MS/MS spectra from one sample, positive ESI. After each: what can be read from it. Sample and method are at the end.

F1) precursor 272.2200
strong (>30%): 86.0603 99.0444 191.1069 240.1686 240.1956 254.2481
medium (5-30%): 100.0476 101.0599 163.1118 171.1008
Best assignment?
No confident formula. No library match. Eluted at 9.9 min.

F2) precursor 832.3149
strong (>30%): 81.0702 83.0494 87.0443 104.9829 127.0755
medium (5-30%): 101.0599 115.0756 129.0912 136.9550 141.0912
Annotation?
Small ions: 141.0912 C8H13O2+, 129.0912 C7H13O2+, 127.0755 C7H11O2+, 115.0756 C6H11O2+, 101.0599 C5H9O2+, 87.0443 C4H7O2+, 83.0494 C5H7O+, 81.0702 C6H9+. No confident formula. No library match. Eluted at 9.6 min.

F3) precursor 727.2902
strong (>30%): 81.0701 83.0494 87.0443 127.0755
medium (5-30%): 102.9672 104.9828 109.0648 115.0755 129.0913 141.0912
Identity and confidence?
Small ions: 141.0912 C8H13O2+, 129.0913 C7H13O2+, 127.0755 C7H11O2+, 115.0755 C6H11O2+, 109.0648 C7H9O+, 87.0443 C4H7O2+, 83.0494 C5H7O+, 81.0701 C6H9+. No confident formula. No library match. Eluted at 9.4 min.

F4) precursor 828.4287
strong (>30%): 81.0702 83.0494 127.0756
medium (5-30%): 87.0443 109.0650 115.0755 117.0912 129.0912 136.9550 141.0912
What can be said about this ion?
Small ions: 141.0912 C8H13O2+, 129.0912 C7H13O2+, 127.0756 C7H11O2+, 117.0912 C6H13O2+, 115.0755 C6H11O2+, 109.0650 C7H9O+, 87.0443 C4H7O2+, 83.0494 C5H7O+, 81.0702 C6H9+. No confident formula. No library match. Eluted at 9.6 min.

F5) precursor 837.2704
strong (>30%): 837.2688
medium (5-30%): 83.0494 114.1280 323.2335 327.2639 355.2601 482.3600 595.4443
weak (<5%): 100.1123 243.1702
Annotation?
Small ions: 114.1280 C7H16N+, 100.1123 C6H14N+, 83.0494 C5H7O+. No confident formula. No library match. Eluted at 9.7 min.

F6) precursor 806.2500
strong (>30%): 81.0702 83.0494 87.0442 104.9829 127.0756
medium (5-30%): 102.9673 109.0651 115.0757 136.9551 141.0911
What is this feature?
Small ions: 141.0911 C8H13O2+, 127.0756 C7H11O2+, 115.0757 C6H11O2+, 109.0651 C7H9O+, 87.0442 C4H7O2+, 83.0494 C5H7O+, 81.0702 C6H9+. No confident formula. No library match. Eluted at 9.8 min.

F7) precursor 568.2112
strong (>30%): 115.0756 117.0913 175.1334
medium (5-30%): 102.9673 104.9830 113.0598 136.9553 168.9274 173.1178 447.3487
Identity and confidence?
Small ions: 173.1178 C9H17O3+, 117.0913 C6H13O2+, 115.0756 C6H11O2+, 113.0598 C6H9O2+. No confident formula. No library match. Eluted at 9.8 min.

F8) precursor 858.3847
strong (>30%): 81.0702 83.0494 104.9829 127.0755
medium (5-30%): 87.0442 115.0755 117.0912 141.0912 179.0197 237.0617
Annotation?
Small ions: 141.0912 C8H13O2+, 127.0755 C7H11O2+, 117.0912 C6H13O2+, 115.0755 C6H11O2+, 87.0442 C4H7O2+, 83.0494 C5H7O+, 81.0702 C6H9+. No confident formula. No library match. Eluted at 9.6 min.

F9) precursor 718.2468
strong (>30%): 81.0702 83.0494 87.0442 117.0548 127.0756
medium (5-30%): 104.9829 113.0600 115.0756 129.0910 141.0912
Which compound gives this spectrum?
Small ions: 141.0912 C8H13O2+, 129.0910 C7H13O2+, 127.0756 C7H11O2+, 117.0548 C5H9O3+, 115.0756 C6H11O2+, 113.0600 C6H9O2+, 87.0442 C4H7O2+, 83.0494 C5H7O+, 81.0702 C6H9+. No confident formula. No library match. Eluted at 9.6 min.

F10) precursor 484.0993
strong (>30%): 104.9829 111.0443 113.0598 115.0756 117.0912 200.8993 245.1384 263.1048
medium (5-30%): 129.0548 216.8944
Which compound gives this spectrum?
Small ions: 129.0548 C6H9O3+, 117.0912 C6H13O2+, 115.0756 C6H11O2+, 113.0598 C6H9O2+, 111.0443 C6H7O2+. No confident formula. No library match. Eluted at 9.6 min.

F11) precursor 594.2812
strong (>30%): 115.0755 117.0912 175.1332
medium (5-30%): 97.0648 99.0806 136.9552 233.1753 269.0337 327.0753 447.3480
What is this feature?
Small ions: 117.0912 C6H13O2+, 115.0755 C6H11O2+, 99.0806 C6H11O+, 97.0648 C6H9O+. No confident formula. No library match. Eluted at 9.7 min.

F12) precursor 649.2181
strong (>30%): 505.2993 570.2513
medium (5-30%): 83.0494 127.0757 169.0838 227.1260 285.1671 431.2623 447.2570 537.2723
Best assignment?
Small ions: 127.0757 C7H11O2+, 83.0494 C5H7O+. No confident formula. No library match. Eluted at 9.4 min.

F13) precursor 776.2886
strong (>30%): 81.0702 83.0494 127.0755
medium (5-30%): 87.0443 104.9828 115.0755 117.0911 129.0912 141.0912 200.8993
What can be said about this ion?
Small ions: 141.0912 C8H13O2+, 129.0912 C7H13O2+, 127.0755 C7H11O2+, 117.0911 C6H13O2+, 115.0755 C6H11O2+, 87.0443 C4H7O2+, 83.0494 C5H7O+, 81.0702 C6H9+. No confident formula. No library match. Eluted at 9.8 min.

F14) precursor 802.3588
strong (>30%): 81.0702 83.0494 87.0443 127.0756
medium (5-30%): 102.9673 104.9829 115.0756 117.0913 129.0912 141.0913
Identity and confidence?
Small ions: 141.0913 C8H13O2+, 129.0912 C7H13O2+, 127.0756 C7H11O2+, 117.0913 C6H13O2+, 115.0756 C6H11O2+, 87.0443 C4H7O2+, 83.0494 C5H7O+, 81.0702 C6H9+. No confident formula. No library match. Eluted at 9.7 min.

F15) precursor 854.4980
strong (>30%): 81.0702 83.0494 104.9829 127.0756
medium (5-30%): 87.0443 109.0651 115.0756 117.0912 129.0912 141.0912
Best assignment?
Small ions: 141.0912 C8H13O2+, 129.0912 C7H13O2+, 127.0756 C7H11O2+, 117.0912 C6H13O2+, 115.0756 C6H11O2+, 109.0651 C7H9O+, 87.0443 C4H7O2+, 83.0494 C5H7O+, 81.0702 C6H9+. No confident formula. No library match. Eluted at 9.6 min.

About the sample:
Source given for the study: environmental samples
MS platform: Q Exactive
Study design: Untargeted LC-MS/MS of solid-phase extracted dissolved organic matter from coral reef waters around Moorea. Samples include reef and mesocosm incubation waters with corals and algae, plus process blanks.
Extract: solid-phase extraction (PPL)
Setting: coral reef, Moorea
Material: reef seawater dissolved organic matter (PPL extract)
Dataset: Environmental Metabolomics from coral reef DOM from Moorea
